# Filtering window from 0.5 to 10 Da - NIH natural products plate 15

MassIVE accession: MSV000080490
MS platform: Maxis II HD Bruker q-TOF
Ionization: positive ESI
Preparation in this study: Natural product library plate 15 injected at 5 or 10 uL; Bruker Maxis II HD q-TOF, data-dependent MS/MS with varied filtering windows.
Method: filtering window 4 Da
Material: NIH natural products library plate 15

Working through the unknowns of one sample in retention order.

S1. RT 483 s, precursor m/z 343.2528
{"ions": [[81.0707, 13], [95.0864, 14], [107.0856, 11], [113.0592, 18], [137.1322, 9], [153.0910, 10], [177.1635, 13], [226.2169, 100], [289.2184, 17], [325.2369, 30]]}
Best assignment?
Neutral losses: 3 H2O to 289.2184. Fragments with one fitting formula: 107.0856 C8H11+, 95.0864 C7H11+, 81.0707 C6H9+.

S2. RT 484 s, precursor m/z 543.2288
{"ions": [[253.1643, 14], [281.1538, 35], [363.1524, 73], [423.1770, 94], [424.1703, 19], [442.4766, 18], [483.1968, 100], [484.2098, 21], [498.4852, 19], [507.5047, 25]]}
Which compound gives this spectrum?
Tentative formulas, best first: C33H32N2NaO4+ 0.54. The first would be C33H32N2O4 as [M+Na]+. If C33H32N2NaO4+: assigned ions: 483.1968 C32H28NaO3+, 423.1770 C32H23O+, 363.1524 C25H19N2O+.

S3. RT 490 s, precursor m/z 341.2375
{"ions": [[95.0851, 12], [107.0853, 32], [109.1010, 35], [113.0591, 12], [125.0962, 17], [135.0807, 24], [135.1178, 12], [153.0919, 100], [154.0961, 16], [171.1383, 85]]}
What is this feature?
Fragments with one fitting formula: 135.1178 C10H15+.

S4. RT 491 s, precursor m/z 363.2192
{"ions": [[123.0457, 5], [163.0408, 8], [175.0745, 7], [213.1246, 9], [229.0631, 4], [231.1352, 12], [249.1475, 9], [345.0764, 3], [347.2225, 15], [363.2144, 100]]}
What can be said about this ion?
Likely formula C21H30O5 ([M+H]+, ion C21H31O5+).

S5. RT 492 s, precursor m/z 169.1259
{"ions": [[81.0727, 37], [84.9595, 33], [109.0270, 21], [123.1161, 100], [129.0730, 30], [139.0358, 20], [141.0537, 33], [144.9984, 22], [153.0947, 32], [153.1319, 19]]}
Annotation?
Not annotated.

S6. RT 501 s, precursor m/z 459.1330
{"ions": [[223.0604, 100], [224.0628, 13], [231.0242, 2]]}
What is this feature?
Best ion formula, uncertain: C21H24NaO10+. Estimated probability 0.61.
Fragment ions: 223.0604: C11H11O5+

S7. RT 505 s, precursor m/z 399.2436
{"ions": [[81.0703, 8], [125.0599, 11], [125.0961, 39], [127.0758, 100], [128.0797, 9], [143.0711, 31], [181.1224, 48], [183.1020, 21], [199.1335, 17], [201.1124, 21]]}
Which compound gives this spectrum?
Likely CCC(CC1CCC(C(C)C(=O)O)O1)OC(=O)C(C)C1CCC(CC(C)=O)O1 (C21H34O7, [M+H]+). Likely class: Carboxylic acids and derivatives. Estimated probability 0.82.
Fragment ions: 81.0703: C6H9+ | 125.0599: C7H9O2+ | 125.0961: C8H13O+ | 127.0758: C7H11O2+ (piece *C1CCC(CC(C)=O)O1) | 143.0711: C7H11O3+ (piece *C1CCC(C(C)C(=O)O)O1) | 181.1224: C11H17O2+ | 183.1020: C10H15O3+ (piece *C(=O)C(C)C1CCC(CC(C)=O)O1) | 199.1335: C11H19O3+ (piece *C(CC)CC1CCC(C(C)C(=O)O)O1) | 201.1124: C10H17O4+ (piece *OC(=O)C(C)C1CCC(CC(C)=O)O1)
Chance of each structure for C21H34O7 [M+H]+: CCC(CC1CCC(C(C)C(=O)O)O1)OC(=O)C(C)C1CCC(CC(C)=O)O1, p=0.82 | not listed, p=0.18

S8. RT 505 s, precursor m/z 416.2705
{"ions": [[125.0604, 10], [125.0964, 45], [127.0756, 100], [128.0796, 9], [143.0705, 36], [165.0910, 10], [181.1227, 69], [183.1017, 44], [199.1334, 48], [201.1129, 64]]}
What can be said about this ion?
Tentatively CCC(CC1CCC(C(C)C(=O)O)O1)OC(=O)C(C)C1CCC(CC(C)=O)O1 (C21H34O7, [M+NH4]+). This scan alone may not settle the call. Estimated probability 0.55.
Fragment ions: 125.0604: C7H9O2+ | 125.0964: C8H13O+ | 127.0756: C7H11O2+ | 143.0705: C7H11O3+ | 165.0910: C10H13O2+ | 181.1227: C11H17O2+ | 183.1017: C10H15O3+ | 199.1334: C11H19O3+ | 201.1129: C10H17O4+
Chance of each structure for C21H34O7 [M+NH4]+: CCC(CC1CCC(C(C)C(=O)O)O1)OC(=O)C(C)C1CCC(CC(C)=O)O1, p=0.55 | not listed, p=0.45

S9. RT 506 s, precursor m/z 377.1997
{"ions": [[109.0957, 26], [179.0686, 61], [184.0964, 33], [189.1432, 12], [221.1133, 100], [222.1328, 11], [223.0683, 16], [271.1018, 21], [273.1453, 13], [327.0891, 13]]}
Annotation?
No confident match or formula.

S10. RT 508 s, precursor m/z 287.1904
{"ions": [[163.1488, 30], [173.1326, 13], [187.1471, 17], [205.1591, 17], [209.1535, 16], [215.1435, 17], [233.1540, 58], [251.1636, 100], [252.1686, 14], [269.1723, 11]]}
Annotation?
Fragments with one fitting formula: 163.1488 C12H19+.

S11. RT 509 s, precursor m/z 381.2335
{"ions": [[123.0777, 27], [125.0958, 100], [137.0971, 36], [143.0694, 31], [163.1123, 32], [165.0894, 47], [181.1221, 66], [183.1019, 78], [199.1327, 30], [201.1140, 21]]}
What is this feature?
Fragments with one fitting formula: 137.0971 C9H13O+.

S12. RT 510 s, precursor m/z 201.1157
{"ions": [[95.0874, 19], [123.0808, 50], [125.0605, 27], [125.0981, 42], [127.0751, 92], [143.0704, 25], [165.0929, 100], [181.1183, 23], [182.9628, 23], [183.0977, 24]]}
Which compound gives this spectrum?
Neutral losses: 2 H2O to 165.0929.

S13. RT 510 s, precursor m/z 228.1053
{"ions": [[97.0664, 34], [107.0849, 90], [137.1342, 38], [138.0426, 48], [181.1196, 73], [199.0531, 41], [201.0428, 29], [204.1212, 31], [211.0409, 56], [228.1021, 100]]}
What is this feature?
Not annotated.

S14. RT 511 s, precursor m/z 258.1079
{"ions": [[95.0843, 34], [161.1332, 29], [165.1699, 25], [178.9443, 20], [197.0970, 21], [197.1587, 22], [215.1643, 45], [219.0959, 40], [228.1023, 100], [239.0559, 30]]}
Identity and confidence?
Unassigned.

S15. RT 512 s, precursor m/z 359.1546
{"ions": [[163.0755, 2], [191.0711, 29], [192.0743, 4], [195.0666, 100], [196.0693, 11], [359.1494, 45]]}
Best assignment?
Tentatively COc1cc(OC)c(C(=O)C=Cc2ccc(OC)c(OC)c2)c(OC)c1 or a related isomer (C20H22O6, [M+H]+). Estimated probability 0.52.
Fragment ions: 191.0711: C11H11O3+ | 195.0666: C10H11O4+ | 359.1494: C20H23O6+ precursor

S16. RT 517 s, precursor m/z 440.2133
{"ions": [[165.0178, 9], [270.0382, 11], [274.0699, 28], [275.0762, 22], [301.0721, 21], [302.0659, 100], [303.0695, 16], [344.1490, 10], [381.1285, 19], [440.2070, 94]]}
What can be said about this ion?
Best ion formula, uncertain: C25H30NO6+. Estimated probability 0.86.
Fragment ions: 165.0178: C8H5O4+ | 270.0382: C14H8NO5+ | 274.0699: C14H12NO5+ | 301.0721: C16H13O6+ | 302.0659: C15H12NO6+ | 344.1490: C19H22NO5+ (C6H8O lost) | 440.2070: C25H30NO6+ precursor

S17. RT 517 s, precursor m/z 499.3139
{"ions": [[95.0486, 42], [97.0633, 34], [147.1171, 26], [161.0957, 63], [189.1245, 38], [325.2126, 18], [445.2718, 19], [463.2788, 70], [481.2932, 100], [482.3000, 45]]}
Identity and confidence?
Fragments with one fitting formula: 147.1171 C11H15+.

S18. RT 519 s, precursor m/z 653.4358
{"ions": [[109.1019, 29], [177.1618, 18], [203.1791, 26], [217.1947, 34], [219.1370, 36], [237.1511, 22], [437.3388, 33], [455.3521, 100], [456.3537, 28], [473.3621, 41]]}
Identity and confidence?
Fragments with one fitting formula: 109.1019 C8H13+.

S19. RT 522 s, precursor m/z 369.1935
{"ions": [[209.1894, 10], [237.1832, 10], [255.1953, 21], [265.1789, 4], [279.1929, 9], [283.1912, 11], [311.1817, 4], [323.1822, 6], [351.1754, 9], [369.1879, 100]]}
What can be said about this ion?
Tentatively 3-Hydroxytetradecane-1,3,4-tricarboxylate, CCCCCCCCCCC(C(=O)O)C(O)(CCC(=O)O)C(=O)O or a related isomer (C17H30O7, [M+Na]+). Likely class: Carboxylic acids and derivatives. Estimated probability 0.67.
Fragment ions: 237.1832: C13H26NaO2+ | 279.1929: C15H28NaO3+ (C2H2O4 lost) | 283.1912: C16H27O4+ (CH3NaO3 lost) | 311.1817: C15H28NaO5+ (C2H2O2 lost) | 323.1822: C16H28NaO5+ (CH2O2 lost) | 369.1879: C17H30NaO7+ precursor
Chance of each structure for C17H30O7 [M+Na]+: 3-Hydroxytetradecane-1,3,4-tricarboxylate, CCCCCCCCCCC(C(=O)O)C(O)(CCC(=O)O)C(=O)O, p=0.44 | 2-hydroxytetradecane-1,2,3-tricarboxylic acid, CCCCCCCCCCCC(C(=O)O)C(O)(CC(=O)O)C(=O)O, p=0.13 | 2,3-dihydroxy-2-tridecanoylbutanedioic acid, CCCCCCCCCCCCC(=O)C(O)(C(=O)O)C(O)C(=O)O, p=0.06 | 2-hydroxy-2-(2-oxo-2-undecoxyethyl)butanedioic acid, CCCCCCCCCCCOC(=O)CC(O)(CC(=O)O)C(=O)O, p=0.04 | 1-dodecoxyethane-1,1,2-tricarboxylic acid, CCCCCCCCCCCCOC(CC(=O)O)(C(=O)O)C(=O)O, p=0.03 | not listed, p=0.30

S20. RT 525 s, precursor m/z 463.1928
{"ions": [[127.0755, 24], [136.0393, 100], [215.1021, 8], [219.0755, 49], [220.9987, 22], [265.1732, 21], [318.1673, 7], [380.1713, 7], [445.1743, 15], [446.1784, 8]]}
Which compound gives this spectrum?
Tentative formulas, best first: C23H31N2O6S+ 0.09.

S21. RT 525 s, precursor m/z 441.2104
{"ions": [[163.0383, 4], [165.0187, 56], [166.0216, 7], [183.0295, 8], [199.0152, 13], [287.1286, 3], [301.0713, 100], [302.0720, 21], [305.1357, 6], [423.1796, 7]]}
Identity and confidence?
Best ion formula, uncertain: C23H34ClO6+. This scan alone may not settle the call. Some main peaks are unassigned, so the spectrum may be mixed.

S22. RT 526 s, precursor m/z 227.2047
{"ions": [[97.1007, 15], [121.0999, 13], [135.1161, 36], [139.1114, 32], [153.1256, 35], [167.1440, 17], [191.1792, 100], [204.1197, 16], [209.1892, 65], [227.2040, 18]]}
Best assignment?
No annotation.

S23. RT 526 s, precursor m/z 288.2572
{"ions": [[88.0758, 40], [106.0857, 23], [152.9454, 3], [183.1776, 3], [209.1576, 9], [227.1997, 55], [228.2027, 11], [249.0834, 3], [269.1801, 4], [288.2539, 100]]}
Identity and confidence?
Tentatively Lauryl diethanolamide, CCCCCCCCCCCC(=O)N(CCO)CCO or a related isomer (C16H33NO3, [M+H]+). This scan alone may not settle the call. Estimated probability 0.53.
Fragment ions: 88.0758: C4H10NO+ | 106.0857: C4H12NO2+ | 227.1997: C14H27O2+ (C2H7NO lost) | 288.2539: C16H34NO3+ precursor
Chance of each structure for C16H33NO3 [M+H]+: Lauryl diethanolamide, CCCCCCCCCCCC(=O)N(CCO)CCO, p=0.53 | not listed, p=0.47

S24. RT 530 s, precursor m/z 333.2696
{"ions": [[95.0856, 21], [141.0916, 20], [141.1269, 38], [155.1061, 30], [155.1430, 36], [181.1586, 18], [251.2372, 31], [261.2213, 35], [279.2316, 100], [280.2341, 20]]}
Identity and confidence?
Fragments with one fitting formula: 95.0856 C7H11+.

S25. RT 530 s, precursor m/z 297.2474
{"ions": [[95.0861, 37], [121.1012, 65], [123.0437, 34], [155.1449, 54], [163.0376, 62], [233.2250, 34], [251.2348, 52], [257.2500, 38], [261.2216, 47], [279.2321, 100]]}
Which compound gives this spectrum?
Fragments with one fitting formula: 95.0861 C7H11+.

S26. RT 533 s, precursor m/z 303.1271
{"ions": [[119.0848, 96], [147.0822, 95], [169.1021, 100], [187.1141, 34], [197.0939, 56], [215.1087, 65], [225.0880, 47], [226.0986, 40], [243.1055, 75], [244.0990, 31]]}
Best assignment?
Best ion formula, uncertain: C17H19O5+. This scan alone may not settle the call. Some main peaks are unassigned, so the spectrum may be mixed.

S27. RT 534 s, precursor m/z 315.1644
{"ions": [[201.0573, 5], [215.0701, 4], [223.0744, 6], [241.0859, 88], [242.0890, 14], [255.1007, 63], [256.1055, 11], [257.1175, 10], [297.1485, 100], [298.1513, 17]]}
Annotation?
Tentatively C=CC(C)(C)c1cc2cc3c(cc2oc1=O)OC(C(C)(C)O)C3 (C19H22O4, [M+H]+). Likely class: Coumarins and derivatives. Estimated probability 0.56.
Fragment ions: 241.0859: C15H13O3+ (C4H10O lost) | 255.1007: C16H15O3+ (C3H8O lost) | 257.1175: C16H17O3+ (C3H6O lost) | 297.1485: C19H21O3+ (H2O lost)
Chance of each structure for C19H22O4 [M+H]+: C=CC(C)(C)c1cc2cc3c(cc2oc1=O)OC(C(C)(C)O)C3, p=0.56 | C=CC(C)(C)c1cc2ccc3c(c2oc1=O)CC(C(C)(C)O)O3, p=0.05 | not listed, p=0.39

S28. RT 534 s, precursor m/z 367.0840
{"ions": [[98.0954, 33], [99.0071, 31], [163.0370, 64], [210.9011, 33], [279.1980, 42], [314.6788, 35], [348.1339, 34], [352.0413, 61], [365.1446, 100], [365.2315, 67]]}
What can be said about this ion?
Best ion formula, uncertain: C18H16NaO7+. This scan alone may not settle the call.

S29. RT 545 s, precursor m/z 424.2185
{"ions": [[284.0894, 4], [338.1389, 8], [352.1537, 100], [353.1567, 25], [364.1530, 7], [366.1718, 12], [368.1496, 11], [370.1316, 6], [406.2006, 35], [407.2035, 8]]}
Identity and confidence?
Likely formula C25H29NO5 ([M+H]+, ion C25H30NO5+). Likely class: Quinolines and derivatives. Estimated probability 0.82.
Fragment ions: 338.1389: C20H20NO4+ (C5H10O lost) | 352.1537: C21H22NO4+ (C4H8O lost) | 364.1530: C22H22NO4+ (C3H8O lost) | 366.1718: C22H24NO4+ (C3H6O lost) | 368.1496: C21H22NO5+ (C4H8 lost) | 406.2006: C25H28NO4+ (H2O lost)

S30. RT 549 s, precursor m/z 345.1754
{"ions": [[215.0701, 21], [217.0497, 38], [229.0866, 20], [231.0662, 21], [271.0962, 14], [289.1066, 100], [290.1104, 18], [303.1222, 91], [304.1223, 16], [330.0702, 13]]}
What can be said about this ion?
Best ion formula, uncertain: C20H25O5+. Estimated probability 0.80.
Fragment ions: 215.0701: C13H11O3+ | 217.0497: C12H9O4+ | 229.0866: C14H13O3+ | 231.0662: C13H11O4+ | 271.0962: C16H15O4+ (C4H10O lost) | 289.1066: C16H17O5+ (C4H8 lost) | 303.1222: C17H19O5+ (C3H6 lost)
